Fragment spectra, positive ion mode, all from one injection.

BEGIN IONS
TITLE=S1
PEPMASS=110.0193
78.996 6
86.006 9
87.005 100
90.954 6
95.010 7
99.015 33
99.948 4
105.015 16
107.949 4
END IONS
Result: Reads as magnesium adduct ion (MgC2H7O2Na+). A better scan would help confirm this. Retention time: 122 s.

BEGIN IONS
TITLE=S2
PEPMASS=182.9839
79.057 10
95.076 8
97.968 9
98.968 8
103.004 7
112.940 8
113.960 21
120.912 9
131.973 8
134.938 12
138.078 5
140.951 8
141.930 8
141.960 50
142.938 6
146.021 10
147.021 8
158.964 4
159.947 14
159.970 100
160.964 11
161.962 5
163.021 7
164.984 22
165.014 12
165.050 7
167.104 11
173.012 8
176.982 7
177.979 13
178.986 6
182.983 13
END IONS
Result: Reads as inorganic or metal-containing ion. A better scan would help confirm this. Retention time: 129 s.

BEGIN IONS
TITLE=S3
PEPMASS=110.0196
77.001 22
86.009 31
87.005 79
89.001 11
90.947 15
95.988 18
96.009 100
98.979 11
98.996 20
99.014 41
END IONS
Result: Reads as magnesium adduct ion (MgC2H7O2Na+). A better scan would help confirm this. Retention time: 127 s.

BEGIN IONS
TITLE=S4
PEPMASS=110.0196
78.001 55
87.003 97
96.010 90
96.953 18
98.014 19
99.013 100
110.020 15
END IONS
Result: Reads as magnesium adduct ion (MgC2H7O2Na+). Retention time: 125 s.

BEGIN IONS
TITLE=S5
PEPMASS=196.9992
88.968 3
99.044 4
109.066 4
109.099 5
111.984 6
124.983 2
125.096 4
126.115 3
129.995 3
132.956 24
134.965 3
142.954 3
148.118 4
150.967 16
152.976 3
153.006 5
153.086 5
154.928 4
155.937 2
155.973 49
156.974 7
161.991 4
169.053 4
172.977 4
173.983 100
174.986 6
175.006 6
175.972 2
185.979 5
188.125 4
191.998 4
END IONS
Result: Reads as inorganic or metal-containing ion. Retention time: 119 s.

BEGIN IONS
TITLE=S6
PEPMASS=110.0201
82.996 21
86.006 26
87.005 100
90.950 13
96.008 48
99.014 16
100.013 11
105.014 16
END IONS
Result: Reads as magnesium adduct ion (MgC2H7O2Na+). A better scan would help confirm this. Retention time: 121 s.

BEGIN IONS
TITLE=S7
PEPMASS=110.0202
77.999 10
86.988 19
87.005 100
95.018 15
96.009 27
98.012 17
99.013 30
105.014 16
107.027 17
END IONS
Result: Reads as magnesium adduct ion (MgC2H7O2Na+). A better scan would help confirm this. Retention time: 128 s.

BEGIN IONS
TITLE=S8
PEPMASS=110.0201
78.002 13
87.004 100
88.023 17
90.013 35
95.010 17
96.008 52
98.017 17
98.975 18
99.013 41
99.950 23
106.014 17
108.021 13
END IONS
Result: Reads as magnesium adduct ion (MgC2H7O2Na+). A better scan would help confirm this. Retention time: 124 s.

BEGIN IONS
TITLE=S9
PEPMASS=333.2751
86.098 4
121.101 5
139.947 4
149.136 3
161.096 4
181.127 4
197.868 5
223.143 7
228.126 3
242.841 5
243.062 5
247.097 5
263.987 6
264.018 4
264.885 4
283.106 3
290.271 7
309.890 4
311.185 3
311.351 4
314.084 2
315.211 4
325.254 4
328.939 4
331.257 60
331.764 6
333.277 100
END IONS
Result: Ion formula C20H38NaO2+; adduct and structure open. This ion alone may not settle the call. Retention time: 126 s.

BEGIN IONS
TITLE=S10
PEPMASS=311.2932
81.069 6 C6H9+
83.050 5 C5H7O+
83.085 15 C6H11+
95.088 7
97.101 19 C7H13+
109.102 10 C8H13+
111.080 7 C7H11O+
111.113 13
119.080 6
121.101 6 C9H13+
125.130 7
135.116 13 C10H15+
137.131 10 C10H17+
139.110 9 C9H15O+
149.009 7
149.131 12 C11H17+
150.136 7
151.147 5 C11H19+
163.146 11 C12H19+
166.167 5
177.162 8
181.154 5
191.180 11
195.173 9 C13H23O+
199.171 9 C12H23O2+
213.186 6 C13H25O2+ (loss of C7H14)
245.220 14
247.241 44 C18H31+ (loss of C2H8O2)
248.246 10
263.234 18 C18H31O+ (loss of C2H8O)
264.242 11
265.249 69
266.255 21
285.277 9 C18H37O2+ (loss of C2H2)
309.276 14
311.292 100 C20H39O2+ (precursor)
END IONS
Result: Ion formula C20H39O2+; adduct and structure open. Retention time: 118 s.

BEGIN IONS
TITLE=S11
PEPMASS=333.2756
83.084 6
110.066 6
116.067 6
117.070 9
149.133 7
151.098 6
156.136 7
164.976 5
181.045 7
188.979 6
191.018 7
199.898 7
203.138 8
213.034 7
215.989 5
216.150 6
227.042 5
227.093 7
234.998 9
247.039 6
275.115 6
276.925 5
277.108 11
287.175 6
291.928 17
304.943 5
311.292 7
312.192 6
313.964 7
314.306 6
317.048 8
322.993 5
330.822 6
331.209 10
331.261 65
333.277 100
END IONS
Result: Ion formula probably C20H38NaO2+. This ion alone may not settle the call. Retention time: 128 s.

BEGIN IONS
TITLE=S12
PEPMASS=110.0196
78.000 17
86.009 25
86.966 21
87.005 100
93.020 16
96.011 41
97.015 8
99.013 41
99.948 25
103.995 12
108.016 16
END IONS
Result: Reads as magnesium adduct ion (MgC2H7O2Na+). Retention time: 131 s.

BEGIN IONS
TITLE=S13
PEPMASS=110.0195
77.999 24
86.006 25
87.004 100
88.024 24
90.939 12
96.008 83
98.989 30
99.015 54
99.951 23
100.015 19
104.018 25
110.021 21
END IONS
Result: Reads as magnesium adduct ion (MgC2H7O2Na+). Retention time: 132 s.

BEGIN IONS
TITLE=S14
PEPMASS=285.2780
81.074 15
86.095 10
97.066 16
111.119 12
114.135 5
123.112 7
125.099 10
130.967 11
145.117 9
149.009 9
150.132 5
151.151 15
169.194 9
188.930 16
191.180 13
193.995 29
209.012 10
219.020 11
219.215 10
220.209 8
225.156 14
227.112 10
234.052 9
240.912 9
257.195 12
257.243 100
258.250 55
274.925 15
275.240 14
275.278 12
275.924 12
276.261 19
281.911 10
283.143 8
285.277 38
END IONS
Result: Ion formula probably C18H37O2+. A better scan would help confirm this. Some main peaks are unassigned, so the spectrum may be mixed. Retention time: 117 s.

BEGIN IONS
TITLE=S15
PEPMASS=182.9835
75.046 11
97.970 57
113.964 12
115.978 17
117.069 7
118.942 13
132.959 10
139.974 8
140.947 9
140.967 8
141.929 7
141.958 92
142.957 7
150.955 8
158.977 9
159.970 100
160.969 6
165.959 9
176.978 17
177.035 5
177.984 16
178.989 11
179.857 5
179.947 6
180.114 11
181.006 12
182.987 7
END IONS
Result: Reads as inorganic or metal-containing ion. A better scan would help confirm this. Retention time: 128 s.

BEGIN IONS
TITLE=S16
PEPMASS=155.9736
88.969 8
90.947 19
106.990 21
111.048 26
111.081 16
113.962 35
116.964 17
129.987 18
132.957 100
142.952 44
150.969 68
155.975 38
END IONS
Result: Reads as inorganic or metal-containing ion. A better scan would help confirm this. Retention time: 120 s.

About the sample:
Instrument: maXis
Sample metadata: run type: blank
Dataset: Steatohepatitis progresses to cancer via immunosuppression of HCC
Keywords: HCC, NAFLD, NASH
